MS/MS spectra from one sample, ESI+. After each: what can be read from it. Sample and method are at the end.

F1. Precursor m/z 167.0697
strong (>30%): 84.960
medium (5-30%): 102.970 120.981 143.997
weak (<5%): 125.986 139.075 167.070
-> Ion formula C9H11O3+; adduct and structure open. This scan alone may not settle the call. Some main peaks are unassigned, so the spectrum may be mixed. Elutes at 3.6 min.

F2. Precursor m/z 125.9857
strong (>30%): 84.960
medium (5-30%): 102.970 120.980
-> Likely calcium adduct ion: CaC3H4NO2+. (p = 0.65). Elutes at 3.9 min.

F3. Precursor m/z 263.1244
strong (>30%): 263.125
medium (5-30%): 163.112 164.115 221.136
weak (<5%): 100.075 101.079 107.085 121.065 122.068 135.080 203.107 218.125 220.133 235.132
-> Ion formula C13H20NaO4+; adduct and structure open. This ion alone may not settle the call. Elutes at 3.4 min.

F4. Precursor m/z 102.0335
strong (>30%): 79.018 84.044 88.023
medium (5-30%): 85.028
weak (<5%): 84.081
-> Best ion formula, uncertain: C7H4N+. This ion alone may not settle the call. Some main peaks are unassigned, so the spectrum may be mixed. Elutes at 3.8 min.

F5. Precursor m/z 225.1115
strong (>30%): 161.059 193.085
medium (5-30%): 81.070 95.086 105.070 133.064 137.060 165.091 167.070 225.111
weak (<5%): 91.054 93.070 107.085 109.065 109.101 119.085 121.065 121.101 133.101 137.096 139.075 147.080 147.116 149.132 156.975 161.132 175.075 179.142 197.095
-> Ion C12H17O4+, likely [M+H]+ of C12H16O4; structure open. (p = 0.82). Elutes at 3.6 min.
Structure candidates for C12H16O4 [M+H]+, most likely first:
0.06 COC(=O)C1=COC(OC)C2C(C)=CCC12
0.06 COC1=CC(=O)C(C)=C(CC(C)OC)C1=O (in silico)
0.88 none of these
Fragment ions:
m/z 81.070 C6H9+ (loss of C6H8O4)
m/z 95.086 C7H11+ (loss of C5H6O4)
m/z 105.070 C8H9+ (loss of C4H8O4)
m/z 109.101 C8H13+ (loss of C4H4O4)
m/z 119.085 C9H11+ (loss of C3H6O4)
m/z 133.064 C9H9O+ (loss of C3H8O3)
m/z 137.060 C8H9O2+ (loss of C4H8O2)
m/z 161.059 C10H9O2+ (loss of C2H8O2)
m/z 165.091 C10H13O2+ (loss of C2H4O2)
m/z 167.070 C9H11O3+ (loss of C3H6O)
m/z 175.075 C11H11O2+ (loss of CH6O2)
m/z 193.085 C11H13O3+ (loss of CH4O)
m/z 225.111 C12H17O4+ (precursor)

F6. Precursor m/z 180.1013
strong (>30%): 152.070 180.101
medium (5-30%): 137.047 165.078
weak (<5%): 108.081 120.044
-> Tentatively ethyl 4-(methylamino)benzoate, CCOC(=O)c1ccc(NC)cc1 (C10H13NO2, [M+H]+). Likely class: Benzene and substituted derivatives. (p = 0.54). Elutes at 3.7 min.
Structure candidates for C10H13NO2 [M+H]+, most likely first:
0.54 ethyl 4-(methylamino)benzoate, CCOC(=O)c1ccc(NC)cc1
0.46 none of these
Fragment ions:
m/z 120.044 C7H6NO+ (loss of C3H8O)
m/z 137.047 C7H7NO2+•
m/z 152.070 C8H10NO2+ (loss of C2H4)
m/z 165.078 C9H11NO2+•
m/z 180.101 C10H14NO2+ (precursor)

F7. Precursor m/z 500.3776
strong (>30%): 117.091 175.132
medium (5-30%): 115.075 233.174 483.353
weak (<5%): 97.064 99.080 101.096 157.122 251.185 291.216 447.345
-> [M+NH4]+ of C24H50O9, probably PPG (8), CC(O)COC(C)COC(C)COC(C)COC(C)COC(C)COC(C)COC(C)CO. Likely class: Organooxygen compounds. (p = 0.77). Elutes at 3.7 min.
Structure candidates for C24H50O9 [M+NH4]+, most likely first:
0.77 PPG (8), CC(O)COC(C)COC(C)COC(C)COC(C)COC(C)COC(C)COC(C)CO
0.05 OCCCOCCCOCCCOCCCOCCCOCCCOCCCOCCCO
0.04 CC(O)COC(C)COC(C)COC(C)COCC(C)OCC(C)OCC(C)OCC(C)O
0.14 none of these
Fragment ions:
m/z 99.080 C6H11O+
m/z 101.096 C6H13O+
m/z 115.075 C6H11O2+
m/z 117.091 C6H13O2+
m/z 175.132 C9H19O3+
m/z 233.174 C12H25O4+
m/z 483.353 C24H51O9+ (loss of NH3)

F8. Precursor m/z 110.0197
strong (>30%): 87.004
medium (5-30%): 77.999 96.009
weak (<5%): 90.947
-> Likely magnesium adduct ion: MgC2H4N3O+. This scan alone may not settle the call. (p = 0.90). Elutes at 3.7 min.

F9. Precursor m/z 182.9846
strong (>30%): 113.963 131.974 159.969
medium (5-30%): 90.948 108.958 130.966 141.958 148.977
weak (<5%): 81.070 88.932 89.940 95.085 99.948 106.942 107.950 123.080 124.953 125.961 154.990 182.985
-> Likely inorganic or metal-containing ion. (p = 0.80). Elutes at 3.4 min.

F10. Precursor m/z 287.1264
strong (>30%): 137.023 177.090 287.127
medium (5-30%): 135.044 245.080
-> Ion C17H19O4+, likely [M+H]+ of C17H18O4; structure open. Likely class: Benzene and substituted derivatives. (p = 0.89). Elutes at 3.4 min.
Fragment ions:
m/z 135.044 C8H7O2+ (loss of C9H12O2)
m/z 137.023 C7H5O3+ (loss of C10H14O)
m/z 177.090 C11H13O2+ (loss of C6H6O2)
m/z 245.080 C14H13O4+ (loss of C3H6)
m/z 287.127 C17H19O4+ (precursor)

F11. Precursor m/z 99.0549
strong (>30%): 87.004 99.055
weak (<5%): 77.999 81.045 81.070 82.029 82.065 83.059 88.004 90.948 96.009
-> Best ion formula, uncertain: C4H7N2O+. Elutes at 3.5 min.

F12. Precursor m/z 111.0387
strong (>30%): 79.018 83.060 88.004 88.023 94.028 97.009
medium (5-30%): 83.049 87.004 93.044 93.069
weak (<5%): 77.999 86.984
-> No formula scored well. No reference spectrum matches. Elutes at 3.9 min.

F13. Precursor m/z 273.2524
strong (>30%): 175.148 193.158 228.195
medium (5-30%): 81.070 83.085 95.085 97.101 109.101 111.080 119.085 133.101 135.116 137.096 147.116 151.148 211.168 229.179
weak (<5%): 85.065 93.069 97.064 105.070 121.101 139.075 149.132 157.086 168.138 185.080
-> Mass differences fit C2H7N to 228.195. Small ions: 97.101 C7H13+, 83.085 C6H11+. Tentative formulas, best first: C15H33N2O2+ (64% of fragment height). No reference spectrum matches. Elutes at 3.7 min.

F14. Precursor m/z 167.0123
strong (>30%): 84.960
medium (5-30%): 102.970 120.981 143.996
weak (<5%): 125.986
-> Likely inorganic or metal-containing ion. (p = 0.80). Elutes at 3.7 min.

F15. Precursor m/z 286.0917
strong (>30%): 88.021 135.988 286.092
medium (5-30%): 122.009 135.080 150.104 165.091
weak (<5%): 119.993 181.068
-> Tentative formulas, best first: C13H20NO2S2+ (100% of fragment height). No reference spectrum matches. Elutes at 3.6 min.

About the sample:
Organism or sample type: Homo sapiens
Acquired on: Q Exactive
Preparation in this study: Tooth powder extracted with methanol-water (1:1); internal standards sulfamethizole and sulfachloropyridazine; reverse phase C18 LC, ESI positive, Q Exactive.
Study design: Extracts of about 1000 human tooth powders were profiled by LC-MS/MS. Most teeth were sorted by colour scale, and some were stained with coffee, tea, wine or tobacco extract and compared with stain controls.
Extract: methanol-water (1:1)
Material: tooth powder
Method: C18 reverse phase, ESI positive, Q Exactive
Clinical group: no disease reported
Dataset: phase2 1000 teeth
Keywords: Teeth, Stains
